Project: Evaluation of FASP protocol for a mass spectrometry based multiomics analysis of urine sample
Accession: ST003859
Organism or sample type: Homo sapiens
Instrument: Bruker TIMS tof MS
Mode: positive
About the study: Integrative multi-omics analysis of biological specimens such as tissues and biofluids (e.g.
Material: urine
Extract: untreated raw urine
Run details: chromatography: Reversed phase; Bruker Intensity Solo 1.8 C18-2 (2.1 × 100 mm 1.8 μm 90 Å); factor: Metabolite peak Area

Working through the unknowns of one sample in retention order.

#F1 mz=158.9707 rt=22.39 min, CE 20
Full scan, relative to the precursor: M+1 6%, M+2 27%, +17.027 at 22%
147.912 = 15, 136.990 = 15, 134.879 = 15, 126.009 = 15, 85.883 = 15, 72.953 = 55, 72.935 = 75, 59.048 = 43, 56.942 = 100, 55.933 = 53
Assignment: Reads as inorganic or metal-containing ion. A better scan would help confirm this.

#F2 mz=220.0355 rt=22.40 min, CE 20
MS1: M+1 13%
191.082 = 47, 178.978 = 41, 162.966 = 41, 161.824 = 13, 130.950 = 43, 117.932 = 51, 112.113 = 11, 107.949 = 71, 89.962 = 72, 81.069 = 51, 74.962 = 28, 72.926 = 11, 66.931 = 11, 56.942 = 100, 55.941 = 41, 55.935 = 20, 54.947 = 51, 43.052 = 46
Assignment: Reads as inorganic or metal-containing ion.

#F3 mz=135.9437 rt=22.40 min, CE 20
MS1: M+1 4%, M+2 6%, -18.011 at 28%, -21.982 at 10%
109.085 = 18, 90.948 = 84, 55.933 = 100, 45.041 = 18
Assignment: Reads as inorganic or metal-containing ion.

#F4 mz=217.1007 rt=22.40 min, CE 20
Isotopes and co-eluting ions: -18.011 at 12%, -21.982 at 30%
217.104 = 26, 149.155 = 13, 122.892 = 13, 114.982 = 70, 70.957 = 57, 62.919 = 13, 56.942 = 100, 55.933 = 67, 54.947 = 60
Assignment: Reads as inorganic or metal-containing ion.

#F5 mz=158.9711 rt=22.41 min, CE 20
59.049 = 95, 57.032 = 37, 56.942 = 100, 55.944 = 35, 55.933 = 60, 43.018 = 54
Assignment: Reads as inorganic or metal-containing ion. A better scan would help confirm this.

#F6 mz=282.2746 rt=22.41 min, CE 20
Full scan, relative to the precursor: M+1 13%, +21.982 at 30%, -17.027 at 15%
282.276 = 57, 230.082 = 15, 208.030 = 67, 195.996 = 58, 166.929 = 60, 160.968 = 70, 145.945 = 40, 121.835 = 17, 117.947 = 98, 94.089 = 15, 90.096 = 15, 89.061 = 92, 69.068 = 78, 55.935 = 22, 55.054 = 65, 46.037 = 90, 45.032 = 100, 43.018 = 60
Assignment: The ion is C18H36NO+. A better scan would help confirm this. Much of the strong signal is not assigned to this ion.

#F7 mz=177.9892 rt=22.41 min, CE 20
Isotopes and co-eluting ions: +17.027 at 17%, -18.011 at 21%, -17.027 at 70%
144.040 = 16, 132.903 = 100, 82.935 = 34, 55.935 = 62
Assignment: Reads as inorganic or metal-containing ion.

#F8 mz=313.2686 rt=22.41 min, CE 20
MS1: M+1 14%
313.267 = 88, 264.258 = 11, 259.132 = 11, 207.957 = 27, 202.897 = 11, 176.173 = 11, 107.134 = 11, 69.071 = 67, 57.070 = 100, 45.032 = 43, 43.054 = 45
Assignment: Small ions: 69.071 C5H9+, 57.070 C4H9+, 45.032 C2H5O+, 43.054 C3H7+. Candidate ion formulas, none certain: C19H37O3+ (59% of fragment height).

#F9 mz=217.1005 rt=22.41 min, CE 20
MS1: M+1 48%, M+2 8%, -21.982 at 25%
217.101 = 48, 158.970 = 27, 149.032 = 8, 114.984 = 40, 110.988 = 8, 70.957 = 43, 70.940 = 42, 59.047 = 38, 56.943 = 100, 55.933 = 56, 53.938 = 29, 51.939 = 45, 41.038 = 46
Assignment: Reads as inorganic or metal-containing ion. A better scan would help confirm this.

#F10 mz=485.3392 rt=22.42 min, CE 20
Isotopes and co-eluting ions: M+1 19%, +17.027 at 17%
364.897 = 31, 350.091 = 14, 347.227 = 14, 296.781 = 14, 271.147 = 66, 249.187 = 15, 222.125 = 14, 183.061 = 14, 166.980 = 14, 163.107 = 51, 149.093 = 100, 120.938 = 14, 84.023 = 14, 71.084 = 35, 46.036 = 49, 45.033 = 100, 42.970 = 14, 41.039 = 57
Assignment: Small ions: 71.084 C5H11+, 45.033 C2H5O+, 41.039 C3H5+.

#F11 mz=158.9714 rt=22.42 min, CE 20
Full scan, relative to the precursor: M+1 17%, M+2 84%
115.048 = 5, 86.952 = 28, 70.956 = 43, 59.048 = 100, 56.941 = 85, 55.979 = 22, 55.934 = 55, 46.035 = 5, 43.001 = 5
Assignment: Reads as inorganic or metal-containing ion.

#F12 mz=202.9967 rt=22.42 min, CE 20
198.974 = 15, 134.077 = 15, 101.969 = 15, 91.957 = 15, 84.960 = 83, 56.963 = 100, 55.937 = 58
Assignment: Reads as inorganic or metal-containing ion.

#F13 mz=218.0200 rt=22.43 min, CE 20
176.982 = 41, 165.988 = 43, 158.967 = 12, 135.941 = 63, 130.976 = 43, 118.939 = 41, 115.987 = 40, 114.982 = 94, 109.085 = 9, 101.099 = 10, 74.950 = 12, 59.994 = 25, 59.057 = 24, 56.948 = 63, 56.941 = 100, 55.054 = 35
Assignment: Reads as inorganic or metal-containing ion.

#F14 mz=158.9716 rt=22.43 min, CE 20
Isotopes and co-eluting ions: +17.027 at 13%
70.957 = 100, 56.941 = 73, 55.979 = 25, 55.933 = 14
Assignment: Reads as inorganic or metal-containing ion.

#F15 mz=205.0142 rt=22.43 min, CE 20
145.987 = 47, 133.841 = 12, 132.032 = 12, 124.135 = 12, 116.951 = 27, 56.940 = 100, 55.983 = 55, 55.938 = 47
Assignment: Reads as inorganic or metal-containing ion.

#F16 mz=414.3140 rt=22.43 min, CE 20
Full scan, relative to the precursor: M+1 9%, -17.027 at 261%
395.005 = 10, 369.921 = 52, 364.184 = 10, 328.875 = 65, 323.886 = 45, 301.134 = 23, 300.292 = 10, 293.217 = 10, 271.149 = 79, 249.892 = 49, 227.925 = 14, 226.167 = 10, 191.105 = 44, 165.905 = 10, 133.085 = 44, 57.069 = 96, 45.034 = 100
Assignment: Small ions: 57.069 C4H9+, 45.034 C2H5O+.

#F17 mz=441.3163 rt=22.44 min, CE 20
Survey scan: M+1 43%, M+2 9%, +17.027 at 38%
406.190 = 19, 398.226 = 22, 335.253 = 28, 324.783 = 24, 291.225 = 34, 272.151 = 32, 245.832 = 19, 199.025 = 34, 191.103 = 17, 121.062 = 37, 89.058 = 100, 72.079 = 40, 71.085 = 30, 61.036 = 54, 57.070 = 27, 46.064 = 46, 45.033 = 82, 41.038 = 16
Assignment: Best ion formula, uncertain: C25H45O6+. A better scan would help confirm this.

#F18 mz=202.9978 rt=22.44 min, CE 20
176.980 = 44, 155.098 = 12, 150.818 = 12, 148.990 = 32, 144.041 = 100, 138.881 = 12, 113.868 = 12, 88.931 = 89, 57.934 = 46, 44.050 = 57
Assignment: Reads as inorganic or metal-containing ion. A better scan would help confirm this.

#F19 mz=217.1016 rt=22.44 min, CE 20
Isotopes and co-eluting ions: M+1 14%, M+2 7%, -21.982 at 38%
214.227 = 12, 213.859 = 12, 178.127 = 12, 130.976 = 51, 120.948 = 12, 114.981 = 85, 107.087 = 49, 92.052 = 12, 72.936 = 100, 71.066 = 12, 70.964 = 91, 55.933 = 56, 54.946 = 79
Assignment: Reads as inorganic or metal-containing ion. A better scan would help confirm this.

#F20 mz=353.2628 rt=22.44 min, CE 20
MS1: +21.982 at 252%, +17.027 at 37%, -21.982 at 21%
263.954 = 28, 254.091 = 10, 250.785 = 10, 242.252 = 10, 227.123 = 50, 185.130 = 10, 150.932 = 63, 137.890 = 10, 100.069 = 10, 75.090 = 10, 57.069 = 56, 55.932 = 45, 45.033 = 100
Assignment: Small ions: 75.090 C3H11N2+, 57.069 C4H9+, 45.033 C2H5O+.

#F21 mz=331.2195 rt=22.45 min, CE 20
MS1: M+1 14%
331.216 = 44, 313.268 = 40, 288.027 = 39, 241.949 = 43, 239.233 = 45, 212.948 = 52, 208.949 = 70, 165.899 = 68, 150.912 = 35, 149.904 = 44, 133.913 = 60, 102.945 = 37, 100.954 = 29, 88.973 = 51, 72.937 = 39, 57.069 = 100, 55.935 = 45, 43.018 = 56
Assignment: Small ions: 57.069 C4H9+, 43.018 C2H3O+.

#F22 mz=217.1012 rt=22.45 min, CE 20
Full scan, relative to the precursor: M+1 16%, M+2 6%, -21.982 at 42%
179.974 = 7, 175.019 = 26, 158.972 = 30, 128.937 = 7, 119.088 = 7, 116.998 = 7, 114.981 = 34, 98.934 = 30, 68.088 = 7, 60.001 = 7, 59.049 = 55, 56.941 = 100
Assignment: Reads as inorganic or metal-containing ion. A better scan would help confirm this.

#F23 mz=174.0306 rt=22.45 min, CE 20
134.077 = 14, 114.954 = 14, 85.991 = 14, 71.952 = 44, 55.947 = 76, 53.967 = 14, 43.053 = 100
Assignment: Reads as inorganic or metal-containing ion. A better scan would help confirm this. The spectrum may be mixed.

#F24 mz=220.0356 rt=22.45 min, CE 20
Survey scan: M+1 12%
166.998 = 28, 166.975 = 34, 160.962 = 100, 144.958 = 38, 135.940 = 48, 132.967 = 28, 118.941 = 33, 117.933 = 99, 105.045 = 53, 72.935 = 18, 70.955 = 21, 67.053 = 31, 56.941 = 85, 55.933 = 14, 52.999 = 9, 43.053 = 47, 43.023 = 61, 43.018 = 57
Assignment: Neutral losses: C3H9N to 160.962. Small ions: 43.053 C3H7+, 43.018 C2H3O+.

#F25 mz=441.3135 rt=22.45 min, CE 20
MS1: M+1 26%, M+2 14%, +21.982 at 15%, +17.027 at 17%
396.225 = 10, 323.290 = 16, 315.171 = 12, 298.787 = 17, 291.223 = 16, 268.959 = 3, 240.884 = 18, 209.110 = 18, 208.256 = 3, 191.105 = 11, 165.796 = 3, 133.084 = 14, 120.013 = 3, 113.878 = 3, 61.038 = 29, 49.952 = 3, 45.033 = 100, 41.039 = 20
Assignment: Best ion formula, uncertain: C25H45O6+. A better scan would help confirm this.
Peak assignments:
  m/z 323.290 C21H39O2+
  m/z 191.105 C12H15O2+
  m/z 45.033 C2H5O+
  m/z 41.039 C3H5+
Structure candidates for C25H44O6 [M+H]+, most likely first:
  CCCCCCCCCc1ccc(OCCOCCOCCOCCOCCO)cc1 0.29
  CCCCCCCCCc1ccccc1OCCOCCOCCOCCOCCO 0.04
  something else 0.67
